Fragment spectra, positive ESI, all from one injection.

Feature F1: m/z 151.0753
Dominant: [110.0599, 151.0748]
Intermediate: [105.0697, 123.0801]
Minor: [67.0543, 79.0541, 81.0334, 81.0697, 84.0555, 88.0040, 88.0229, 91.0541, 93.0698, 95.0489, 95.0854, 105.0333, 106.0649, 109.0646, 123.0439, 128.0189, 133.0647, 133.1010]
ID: Composition C9H11O2+; not identified further. Eluted at 2.8 min.
Fragment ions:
- 151.0748: precursor
- 133.0647: C9H9O+ (loss of H2O)
- 123.0801: C8H11O+ (loss of CO)
- 123.0439: C7H7O2+ (loss of C2H4)
- 109.0646: C7H9O+ (loss of C2H2O)
- 105.0697: C8H9+ (loss of CH2O2)
- 105.0333: C7H5O+ (loss of C2H6O)
- 95.0854: C7H11+ (loss of C2O2)
- 95.0489: C6H7O+ (loss of C3H4O)
- 93.0698: C7H9+ (loss of C2H2O2)
- 91.0541: C7H7+ (loss of C2H4O2)
- 81.0697: C6H9+ (loss of C3H2O2)
- 81.0334: C5H5O+ (loss of C4H6O)
- 79.0541: C6H7+ (loss of C3H4O2)
- 67.0543: C5H7+ (loss of C4H4O2)

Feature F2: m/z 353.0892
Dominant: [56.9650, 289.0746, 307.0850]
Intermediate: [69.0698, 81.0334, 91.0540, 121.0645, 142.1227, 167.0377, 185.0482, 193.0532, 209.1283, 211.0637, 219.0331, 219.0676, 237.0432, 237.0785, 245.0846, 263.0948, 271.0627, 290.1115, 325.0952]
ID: Precursor loses CO to 325.0952, CH2O2 to 307.0850, CH2O2 + H2O to 289.0746. Low-mass fragments fit 142.1227 C8H16NO+, 121.0645 C8H9O+, 91.0540 C7H7+, 81.0334 C5H5O+, 69.0698 C5H9+. Possible markers: 91.0540 (benzyl or tropylium). No confident formula. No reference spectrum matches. Eluted at 2.8 min.

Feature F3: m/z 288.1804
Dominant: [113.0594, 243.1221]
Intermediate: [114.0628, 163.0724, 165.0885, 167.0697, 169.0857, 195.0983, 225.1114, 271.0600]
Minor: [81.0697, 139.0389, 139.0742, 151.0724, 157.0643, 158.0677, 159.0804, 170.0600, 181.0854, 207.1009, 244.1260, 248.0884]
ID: Composition C14H26NO5+; not identified further. This scan alone may not settle the call. Eluted at 2.8 min.
Fragment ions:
- 243.1221: C12H19O5+ (loss of C2H7N)
- 225.1114: C12H17O4+ (loss of C2H9NO)
- 207.1009: C12H15O3+ (loss of C2H11NO2)
- 169.0857: C9H13O3+ (loss of C5H13NO2)
- 159.0804: C11H11O+ (loss of C3H15NO4)
- 157.0643: C11H9O+ (loss of C3H17NO4)
- 139.0742: C8H11O2+ (loss of C6H15NO3)
- 139.0389: C7H7O3+ (loss of C7H19NO2)
- 113.0594: C6H9O2+ (loss of C8H17NO3)
- 81.0697: C6H9+
Structure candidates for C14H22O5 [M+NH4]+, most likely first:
- 1-ethoxy-1-(2,4,5-trimethoxyphenyl)propan-2-ol, CCOC(c1cc(OC)c(OC)cc1OC)C(C)O: 0.16
- other: 0.84

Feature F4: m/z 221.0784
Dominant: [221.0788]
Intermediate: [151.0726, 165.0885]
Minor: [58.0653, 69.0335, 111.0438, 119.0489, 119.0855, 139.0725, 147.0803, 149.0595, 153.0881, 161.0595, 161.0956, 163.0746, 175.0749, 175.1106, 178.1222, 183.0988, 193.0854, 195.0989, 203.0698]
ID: Ion formula probably C10H14NaO4+. This scan alone may not settle the call. Eluted at 2.9 min.
Fragment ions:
- 221.0788: precursor
- 165.0885: C8H14NaO2+ (loss of C2O2)
- 163.0746: C10H11O2+ (loss of H3NaO2)
- 161.0595: C10H9O2+ (loss of H5NaO2)
- 151.0726: C7H12NaO2+ (loss of C3H2O2)
- 149.0595: C9H9O2+ (loss of CH5NaO2)
- 147.0803: C10H11O+ (loss of H3NaO3)
- 139.0725: C6H12NaO2+ (loss of C4H2O2)
- 119.0855: C9H11+ (loss of CH3NaO4)
- 119.0489: C8H7O+ (loss of C2H7NaO3)
- 111.0438: C6H7O2+ (loss of C4H7NaO2)
- 69.0335: C4H5O+ (loss of C6H9NaO3)

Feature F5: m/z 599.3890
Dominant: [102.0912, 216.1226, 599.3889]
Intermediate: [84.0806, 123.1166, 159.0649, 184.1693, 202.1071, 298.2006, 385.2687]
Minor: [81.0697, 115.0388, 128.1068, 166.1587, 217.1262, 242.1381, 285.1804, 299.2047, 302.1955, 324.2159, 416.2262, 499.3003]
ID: Formula candidates: C31H55N2O9+ (98% of fragment height). If C31H55N2O9+: fragments: 499.3003 C25H43N2O8+, 385.2687 C20H37N2O5+, 302.1955 C15H28NO5+, 298.2006 C16H28NO4+, 285.1804 C14H25N2O4+, 242.1381 C12H20NO4+, 216.1226 C10H18NO4+, 202.1071 C9H16NO4+, 184.1693 C11H22NO+, 166.1587 C11H20N+, 159.0649 C7H11O4+, 128.1068 C7H14NO+, 123.1166 C9H15+, 115.0388 C5H7O3+, 102.0912 C5H12NO+, 84.0806 C5H10N+, 81.0697 C6H9+. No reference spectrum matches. Eluted at 2.9 min.

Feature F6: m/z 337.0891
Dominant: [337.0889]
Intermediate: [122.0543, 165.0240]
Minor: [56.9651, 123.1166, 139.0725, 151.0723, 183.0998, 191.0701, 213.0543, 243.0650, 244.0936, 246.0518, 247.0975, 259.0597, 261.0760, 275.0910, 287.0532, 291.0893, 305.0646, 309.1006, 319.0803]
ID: Low-mass fragments fit 123.1166 C9H15+. No confident formula. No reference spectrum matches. Eluted at 2.9 min.

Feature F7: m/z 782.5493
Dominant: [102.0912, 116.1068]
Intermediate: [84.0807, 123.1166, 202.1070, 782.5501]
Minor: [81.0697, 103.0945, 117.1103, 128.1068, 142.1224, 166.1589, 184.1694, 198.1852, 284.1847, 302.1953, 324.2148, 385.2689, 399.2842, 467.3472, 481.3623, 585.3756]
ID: Low-mass fragments fit 166.1589 C11H20N+, 142.1224 C8H16NO+, 123.1166 C9H15+, 116.1068 C6H14NO+, 102.0912 C5H12NO+, 84.0807 C5H10N+, 81.0697 C6H9+. Possible markers: 84.0807 (lysine or pipecolate immonium). No confident formula. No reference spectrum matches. Eluted at 2.9 min.

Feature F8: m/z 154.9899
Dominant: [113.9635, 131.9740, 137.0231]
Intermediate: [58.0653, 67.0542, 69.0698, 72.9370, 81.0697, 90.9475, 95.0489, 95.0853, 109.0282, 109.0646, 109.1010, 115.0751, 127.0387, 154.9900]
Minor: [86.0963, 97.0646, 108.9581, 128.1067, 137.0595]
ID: Probably not a sample metabolite as such: iron adduct ion, FeC4H7N2O+. Eluted at 2.9 min.

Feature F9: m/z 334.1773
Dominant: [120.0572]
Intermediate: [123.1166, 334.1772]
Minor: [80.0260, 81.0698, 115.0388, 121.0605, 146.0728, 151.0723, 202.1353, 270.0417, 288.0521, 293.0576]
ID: C16H29ClNO4+; most likely C16H28ClNO4 as [M+H]+. No structure assigned. Eluted at 2.9 min.
Fragment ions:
- 334.1772: precursor
- 123.1166: C9H15+
- 120.0572: C5H11ClN+
- 81.0698: C6H9+
Structure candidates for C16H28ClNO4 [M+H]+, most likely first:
- CC1(C)CC(OC(=O)CCCC(=O)O)CC(C)(C)N1CCCl (in silico): 0.14
- other: 0.86

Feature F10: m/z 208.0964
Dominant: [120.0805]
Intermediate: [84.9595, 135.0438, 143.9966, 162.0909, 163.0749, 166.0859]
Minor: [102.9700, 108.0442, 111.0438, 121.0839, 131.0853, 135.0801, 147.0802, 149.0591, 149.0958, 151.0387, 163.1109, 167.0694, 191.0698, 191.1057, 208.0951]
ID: [M+H]+ of C11H13NO3, probably N-acetylphenylalanine, CC(=O)NC(Cc1ccccc1)C(=O)O. Likely class: Carboxylic acids and derivatives. Eluted at 3.0 min.
Fragment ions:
- 208.0951: precursor
- 191.0698: C11H11O3+ (loss of NH3)
- 167.0694: C9H11O3+ (loss of C2H3N)
- 166.0859: C9H12NO2+ (loss of C2H2O)
- 163.0749: C10H11O2+ (loss of CH3NO)
- 162.0909: C10H12NO+ (loss of CH2O2)
- 149.0958: C10H13O+ (loss of CHNO2)
- 149.0591: C9H9O2+ (*C(Cc1ccccc1)C(=O)O)
- 135.0801: C9H11O+ (loss of C2H3NO2)
- 135.0438: C8H7O2+ (loss of C3H7NO)
- 131.0853: C10H11+ (loss of CH3NO3)
- 120.0805: C8H10N+ phenylalanine immonium
- 111.0438: C6H7O2+ (loss of C5H7NO)
Structure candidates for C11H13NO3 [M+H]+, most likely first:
- N-acetylphenylalanine, CC(=O)NC(Cc1ccccc1)C(=O)O: 0.79
- other: 0.21

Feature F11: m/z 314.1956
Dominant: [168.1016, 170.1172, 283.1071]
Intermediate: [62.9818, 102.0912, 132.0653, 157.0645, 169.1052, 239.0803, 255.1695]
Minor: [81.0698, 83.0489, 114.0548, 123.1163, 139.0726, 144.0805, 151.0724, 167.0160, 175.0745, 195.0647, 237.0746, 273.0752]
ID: C16H28NO5+; most likely C16H27NO5 as [M+H]+. No structure assigned. Eluted at 3.0 min.
Fragment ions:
- 170.1172: C9H16NO2+ (loss of C7H12O3)
- 168.1016: C9H14NO2+ (loss of C7H14O3)
- 157.0645: C11H9O+ (loss of C5H19NO4)
- 144.0805: C10H10N+ (loss of C6H18O5)
- 132.0653: C5H10NO3+ (loss of C11H18O2)
- 123.1163: C9H15+ (loss of C7H13NO5)
- 114.0548: C5H8NO2+
- 102.0912: C5H12NO+
- 83.0489: C5H7O+
- 81.0698: C6H9+

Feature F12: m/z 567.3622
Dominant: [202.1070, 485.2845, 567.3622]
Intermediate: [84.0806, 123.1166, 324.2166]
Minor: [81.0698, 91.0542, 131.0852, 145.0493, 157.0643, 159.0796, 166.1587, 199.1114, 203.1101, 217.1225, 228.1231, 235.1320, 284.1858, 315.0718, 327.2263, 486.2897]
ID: C30H51N2O8+; most likely C30H50N2O8 as [M+H]+. No structure assigned. Eluted at 3.0 min.
Fragment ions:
- 567.3622: precursor
- 485.2845: C24H41N2O8+ (loss of C6H10)
- 324.2166: C18H30NO4+
- 284.1858: C15H26NO4+
- 235.1320: C14H19O3+
- 228.1231: C11H18NO4+
- 217.1225: C14H17O2+
- 202.1070: C9H16NO4+
- 199.1114: C14H15O+
- 166.1587: C11H20N+
- 159.0796: C11H11O+
- 157.0643: C11H9O+
- 145.0493: C6H9O4+
- 131.0852: C10H11+
- 123.1166: C9H15+
- 91.0542: C7H7+
- 84.0806: C5H10N+
- 81.0698: C6H9+

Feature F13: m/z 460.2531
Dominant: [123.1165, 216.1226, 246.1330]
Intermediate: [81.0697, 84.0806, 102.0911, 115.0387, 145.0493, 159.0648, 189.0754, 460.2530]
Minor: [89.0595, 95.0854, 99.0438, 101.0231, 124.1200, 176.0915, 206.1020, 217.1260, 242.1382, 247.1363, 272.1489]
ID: C22H38NO9+; most likely C22H37NO9 as [M+H]+. No structure assigned. Eluted at 3.0 min.
Fragment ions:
- 460.2530: precursor
- 272.1489: C13H22NO5+ (loss of C9H16O4)
- 246.1330: C11H20NO5+
- 242.1382: C12H20NO4+
- 216.1226: C10H18NO4+
- 206.1020: C8H16NO5+
- 189.0754: C8H13O5+
- 176.0915: C7H14NO4+
- 159.0648: C7H11O4+
- 145.0493: C6H9O4+
- 123.1165: C9H15+
- 115.0387: C5H7O3+
- 102.0911: C5H12NO+
- 101.0231: C4H5O3+
- 99.0438: C5H7O2+
- 84.0806: C5H10N+
- 81.0697: C6H9+
Structure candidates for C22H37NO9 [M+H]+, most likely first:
- COC(=O)CCC(=O)OC1CC(C)(C)N(CCOC(=O)CCC(=O)OCCO)C(C)(C)C1 (in silico): 0.20
- other: 0.80

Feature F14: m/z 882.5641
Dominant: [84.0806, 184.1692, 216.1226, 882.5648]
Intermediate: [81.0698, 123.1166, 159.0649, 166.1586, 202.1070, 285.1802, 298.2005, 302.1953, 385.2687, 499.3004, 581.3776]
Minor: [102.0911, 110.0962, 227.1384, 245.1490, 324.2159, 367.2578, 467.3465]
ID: Low-mass fragments fit 166.1586 C11H20N+, 159.0649 C7H11O4+, 123.1166 C9H15+, 110.0962 C7H12N+, 102.0911 C5H12NO+, 84.0806 C5H10N+, 81.0698 C6H9+. Possible markers: 84.0806 (lysine or pipecolate immonium). No confident formula. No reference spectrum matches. Eluted at 3.0 min.

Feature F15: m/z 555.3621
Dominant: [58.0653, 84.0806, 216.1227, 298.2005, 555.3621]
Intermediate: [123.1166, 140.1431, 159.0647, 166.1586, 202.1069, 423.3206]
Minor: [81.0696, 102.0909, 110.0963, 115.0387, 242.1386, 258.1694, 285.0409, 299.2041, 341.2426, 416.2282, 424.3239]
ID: C29H51N2O8+; most likely C29H50N2O8 as [M+H]+. No structure assigned. Eluted at 3.0 min.
Fragment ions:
- 555.3621: precursor
- 423.3206: C24H43N2O4+ (loss of C5H8O4)
- 416.2282: C20H34NO8+ (loss of C9H17N)
- 341.2426: C18H33N2O4+
- 298.2005: C16H28NO4+
- 258.1694: C13H24NO4+
- 242.1386: C12H20NO4+
- 216.1227: C10H18NO4+
- 202.1069: C9H16NO4+
- 166.1586: C11H20N+
- 159.0647: C7H11O4+
- 140.1431: C9H18N+
- 123.1166: C9H15+
- 115.0387: C5H7O3+
- 110.0963: C7H12N+
- 102.0909: C5H12NO+
- 84.0806: C5H10N+
- 81.0696: C6H9+
- 58.0653: C3H8N+

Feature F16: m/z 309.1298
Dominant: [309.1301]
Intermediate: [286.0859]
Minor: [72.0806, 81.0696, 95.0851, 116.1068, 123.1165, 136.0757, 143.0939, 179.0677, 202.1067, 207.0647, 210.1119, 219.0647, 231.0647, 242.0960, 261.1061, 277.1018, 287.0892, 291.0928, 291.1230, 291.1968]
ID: Ion formula probably C14H22NaO6+. This scan alone may not settle the call. Eluted at 3.0 min.

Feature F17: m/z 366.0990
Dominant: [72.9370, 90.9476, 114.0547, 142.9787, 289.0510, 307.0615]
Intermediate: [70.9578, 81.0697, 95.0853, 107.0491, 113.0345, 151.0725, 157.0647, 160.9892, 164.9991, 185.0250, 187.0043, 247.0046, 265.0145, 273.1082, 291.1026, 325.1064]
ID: [M+H]+ of C20H16ClN3O2; best candidate, uncertain: Pelabresib, Cc1noc2c1-c1ccccc1C(c1ccc(Cl)cc1)=NC2CC(N)=O. Eluted at 3.0 min.

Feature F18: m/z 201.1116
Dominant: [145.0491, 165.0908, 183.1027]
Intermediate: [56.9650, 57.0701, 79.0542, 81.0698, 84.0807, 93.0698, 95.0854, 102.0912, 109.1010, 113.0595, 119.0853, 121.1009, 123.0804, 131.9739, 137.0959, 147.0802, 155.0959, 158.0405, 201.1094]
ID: Precursor loses 2 H2O to 165.0908, 3 H2O to 147.0802, C4H8 to 145.0491, CH2O2 + H2O to 137.0959. Low-mass fragments fit 137.0959 C9H13O+, 123.0804 C8H11O+, 113.0595 C6H9O2+, 109.1010 C8H13+, 95.0854 C7H11+, 93.0698 C7H9+, 84.0807 C5H10N+, 81.0698 C6H9+, 79.0542 C6H7+, 57.0701 C4H9+. Possible markers: 84.0807 (lysine or pipecolate immonium). No confident formula. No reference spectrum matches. Eluted at 3.0 min.

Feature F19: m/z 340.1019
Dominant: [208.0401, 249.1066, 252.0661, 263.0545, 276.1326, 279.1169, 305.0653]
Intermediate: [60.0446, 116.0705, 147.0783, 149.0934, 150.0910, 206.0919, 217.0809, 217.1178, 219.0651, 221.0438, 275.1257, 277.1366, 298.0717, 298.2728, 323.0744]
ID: Ion formula probably C15H18NO8+. Eluted at 3.0 min.

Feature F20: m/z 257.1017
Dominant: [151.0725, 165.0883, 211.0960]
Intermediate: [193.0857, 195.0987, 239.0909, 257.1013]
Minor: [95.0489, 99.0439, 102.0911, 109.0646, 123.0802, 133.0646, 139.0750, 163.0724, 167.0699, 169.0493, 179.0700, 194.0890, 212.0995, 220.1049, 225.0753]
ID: C12H17O6+; most likely C12H16O6 as [M+H]+. No structure assigned. Eluted at 3.1 min.

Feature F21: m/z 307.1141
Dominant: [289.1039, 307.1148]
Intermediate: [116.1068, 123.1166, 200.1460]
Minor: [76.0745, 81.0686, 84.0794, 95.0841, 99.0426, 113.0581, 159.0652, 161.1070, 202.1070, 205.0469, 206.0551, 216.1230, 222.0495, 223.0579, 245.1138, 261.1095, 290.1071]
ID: Ion formula probably C14H20NaO6+. Eluted at 3.1 min.
Fragment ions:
- 307.1148: precursor
- 289.1039: C14H18NaO5+ (loss of H2O)
- 261.1095: C13H18NaO4+ (loss of CH2O2)
- 245.1138: C13H18NaO3+ (loss of CH2O3)
- 223.0579: C9H12NaO5+ (loss of C5H8O)
- 205.0469: C9H10NaO4+ (loss of C5H10O2)
- 159.0652: C7H11O4+ (loss of C7H9NaO2)
- 123.1166: C9H15+ (loss of C5H5NaO6)
- 113.0581: C4H10NaO2+ (loss of C10H10O4)

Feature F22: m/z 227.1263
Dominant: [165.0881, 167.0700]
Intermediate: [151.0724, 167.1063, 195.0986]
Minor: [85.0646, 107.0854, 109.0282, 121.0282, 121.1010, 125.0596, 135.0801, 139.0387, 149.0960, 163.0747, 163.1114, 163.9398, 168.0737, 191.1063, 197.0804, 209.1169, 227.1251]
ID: Ion formula probably C12H19O4+. This scan alone may not settle the call. Much of the strong signal is not assigned to this ion. Eluted at 3.1 min.

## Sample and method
Organism or sample type: Alternaria
Instrument: Q Exactive
Study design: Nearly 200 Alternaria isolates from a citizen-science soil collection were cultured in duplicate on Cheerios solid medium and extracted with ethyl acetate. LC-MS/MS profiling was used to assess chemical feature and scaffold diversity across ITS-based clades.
Time: 3 weeks
Material: fungal culture extract
Extract: ethyl acetate
Method: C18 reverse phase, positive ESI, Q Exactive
Dataset: Chemical and Genetic Fungal Diversity
